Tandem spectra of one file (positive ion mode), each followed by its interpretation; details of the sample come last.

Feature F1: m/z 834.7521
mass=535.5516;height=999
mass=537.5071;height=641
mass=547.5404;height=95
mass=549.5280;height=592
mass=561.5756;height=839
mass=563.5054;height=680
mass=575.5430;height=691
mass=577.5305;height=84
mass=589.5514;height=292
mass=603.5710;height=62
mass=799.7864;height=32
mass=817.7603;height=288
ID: Ion formula C52H100NO6+; adduct and structure open. RT = 1633 s

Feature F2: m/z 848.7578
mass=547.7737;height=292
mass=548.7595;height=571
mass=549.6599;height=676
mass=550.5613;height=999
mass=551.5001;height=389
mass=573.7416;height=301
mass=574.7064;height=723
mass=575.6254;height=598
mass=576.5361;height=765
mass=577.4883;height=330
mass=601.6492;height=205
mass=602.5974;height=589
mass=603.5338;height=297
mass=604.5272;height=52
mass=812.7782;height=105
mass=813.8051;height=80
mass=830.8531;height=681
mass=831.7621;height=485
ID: Ion formula probably C53H100NO6+. What was isolated is the M+2 isotope of that ion. RT = 1620 s

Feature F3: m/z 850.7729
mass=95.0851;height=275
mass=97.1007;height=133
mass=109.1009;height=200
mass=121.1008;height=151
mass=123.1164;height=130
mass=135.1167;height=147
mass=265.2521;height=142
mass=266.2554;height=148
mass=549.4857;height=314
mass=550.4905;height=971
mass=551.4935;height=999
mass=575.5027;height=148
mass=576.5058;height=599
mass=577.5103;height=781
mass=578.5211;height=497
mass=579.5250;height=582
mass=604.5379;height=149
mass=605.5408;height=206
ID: Ion formula probably C53H102NO6+. What was isolated is the M+2 isotope of that ion. RT = 1648 s

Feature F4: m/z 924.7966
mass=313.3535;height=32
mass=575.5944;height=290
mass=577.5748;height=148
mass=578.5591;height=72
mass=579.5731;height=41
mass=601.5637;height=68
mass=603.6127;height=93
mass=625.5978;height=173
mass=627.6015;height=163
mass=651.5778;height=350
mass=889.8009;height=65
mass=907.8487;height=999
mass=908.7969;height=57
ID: Ion formula C59H106NO6+; adduct and structure open. This scan alone may not settle the call. RT = 1639 s

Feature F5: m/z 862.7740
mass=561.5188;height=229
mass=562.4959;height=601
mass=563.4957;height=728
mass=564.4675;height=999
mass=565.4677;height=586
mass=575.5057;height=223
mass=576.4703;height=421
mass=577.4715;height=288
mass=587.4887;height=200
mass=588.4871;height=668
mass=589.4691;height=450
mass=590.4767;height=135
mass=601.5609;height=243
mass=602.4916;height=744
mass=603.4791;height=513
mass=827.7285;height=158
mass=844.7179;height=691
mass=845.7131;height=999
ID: Ion formula C54H102NO6+; adduct and structure open. What was isolated is the M+2 isotope of that ion. RT = 1640 s

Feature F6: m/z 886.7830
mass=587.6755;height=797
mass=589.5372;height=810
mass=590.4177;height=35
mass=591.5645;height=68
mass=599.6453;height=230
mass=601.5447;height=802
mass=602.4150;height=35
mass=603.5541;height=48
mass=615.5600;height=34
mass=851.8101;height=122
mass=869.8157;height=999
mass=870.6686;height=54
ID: Ion formula probably C56H104NO6+. RT = 1638 s

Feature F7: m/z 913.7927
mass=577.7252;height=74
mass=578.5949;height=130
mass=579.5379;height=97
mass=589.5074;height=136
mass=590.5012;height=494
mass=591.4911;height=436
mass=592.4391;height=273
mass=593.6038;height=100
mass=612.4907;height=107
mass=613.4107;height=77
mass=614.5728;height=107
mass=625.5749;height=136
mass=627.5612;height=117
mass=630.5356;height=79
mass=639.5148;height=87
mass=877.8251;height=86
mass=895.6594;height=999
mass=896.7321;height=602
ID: Ion formula probably C57H105N2O6+. This ion alone may not settle the call. RT = 1633 s

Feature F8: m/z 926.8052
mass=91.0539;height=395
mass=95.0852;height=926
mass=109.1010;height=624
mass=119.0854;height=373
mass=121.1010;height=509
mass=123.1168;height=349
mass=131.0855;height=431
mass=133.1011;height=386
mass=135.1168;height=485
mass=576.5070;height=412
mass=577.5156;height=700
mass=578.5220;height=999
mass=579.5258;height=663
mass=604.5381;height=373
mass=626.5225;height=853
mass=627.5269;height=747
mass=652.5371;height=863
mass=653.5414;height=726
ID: Ion formula C59H106NO6+; adduct and structure open. Class: Glycerolipids. What was isolated is the M+2 isotope of that ion. Confidence 0.98. RT = 1642 s

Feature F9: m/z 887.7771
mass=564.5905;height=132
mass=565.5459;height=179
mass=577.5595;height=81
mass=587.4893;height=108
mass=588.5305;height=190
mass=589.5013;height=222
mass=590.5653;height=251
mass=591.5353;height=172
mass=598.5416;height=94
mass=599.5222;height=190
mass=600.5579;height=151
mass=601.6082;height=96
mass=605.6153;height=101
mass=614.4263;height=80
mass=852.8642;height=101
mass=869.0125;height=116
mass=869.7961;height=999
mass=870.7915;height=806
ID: Ion formula probably C55H103N2O6+. This ion alone may not settle the call. RT = 1623 s

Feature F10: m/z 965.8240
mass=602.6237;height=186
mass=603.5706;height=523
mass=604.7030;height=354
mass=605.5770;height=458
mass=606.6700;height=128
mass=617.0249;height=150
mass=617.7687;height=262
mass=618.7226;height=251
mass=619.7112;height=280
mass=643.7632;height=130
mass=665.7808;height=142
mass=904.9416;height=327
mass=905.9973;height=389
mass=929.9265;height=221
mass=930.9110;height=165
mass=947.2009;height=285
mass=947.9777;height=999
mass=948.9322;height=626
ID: Ion formula probably C61H109N2O6+. This ion alone may not settle the call. RT = 1644 s

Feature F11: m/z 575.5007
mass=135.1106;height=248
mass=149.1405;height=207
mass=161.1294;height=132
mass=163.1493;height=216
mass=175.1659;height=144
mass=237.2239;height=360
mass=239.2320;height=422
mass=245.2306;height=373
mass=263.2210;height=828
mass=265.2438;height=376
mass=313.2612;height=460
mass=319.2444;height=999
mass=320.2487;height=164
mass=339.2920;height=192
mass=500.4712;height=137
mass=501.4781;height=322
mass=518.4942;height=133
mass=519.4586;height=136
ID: Ion formula probably C37H67O4+. Some main peaks are unassigned, so the spectrum may be mixed. RT = 1624 s

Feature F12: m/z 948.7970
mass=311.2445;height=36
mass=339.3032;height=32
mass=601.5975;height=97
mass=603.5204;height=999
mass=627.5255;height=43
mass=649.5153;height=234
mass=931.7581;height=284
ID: Ion formula probably C61H106NO6+. Confidence 0.71. RT = 1633 s.
Peaks: 649.5153: C43H69O4+; 603.5204: C38H69NO4+•

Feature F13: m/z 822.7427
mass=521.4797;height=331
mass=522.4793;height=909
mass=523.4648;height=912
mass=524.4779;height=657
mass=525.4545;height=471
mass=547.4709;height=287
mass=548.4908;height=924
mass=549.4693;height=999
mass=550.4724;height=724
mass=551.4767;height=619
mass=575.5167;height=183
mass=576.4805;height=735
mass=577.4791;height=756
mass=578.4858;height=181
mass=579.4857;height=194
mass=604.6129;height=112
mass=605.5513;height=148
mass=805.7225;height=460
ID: Ion formula probably C51H98NO6+. What was isolated is the M+2 isotope of that ion. RT = 1620 s

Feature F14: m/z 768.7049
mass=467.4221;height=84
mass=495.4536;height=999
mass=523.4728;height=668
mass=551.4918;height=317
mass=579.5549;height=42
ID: Ion formula C47H94NO6+; adduct and structure open. RT = 1619 s

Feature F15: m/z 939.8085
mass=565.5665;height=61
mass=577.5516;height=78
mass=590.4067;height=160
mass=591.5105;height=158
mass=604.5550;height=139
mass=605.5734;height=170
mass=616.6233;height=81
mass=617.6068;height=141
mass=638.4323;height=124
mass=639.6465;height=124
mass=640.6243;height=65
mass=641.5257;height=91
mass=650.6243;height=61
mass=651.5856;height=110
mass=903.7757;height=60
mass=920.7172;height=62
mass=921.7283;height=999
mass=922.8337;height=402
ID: Ion formula probably C59H107N2O6+. This ion alone may not settle the call. RT = 1634 s

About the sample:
Species: Homo sapiens
Method: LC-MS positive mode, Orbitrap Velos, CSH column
Extract: modified Folch chloroform/methanol
Material: plasma
Data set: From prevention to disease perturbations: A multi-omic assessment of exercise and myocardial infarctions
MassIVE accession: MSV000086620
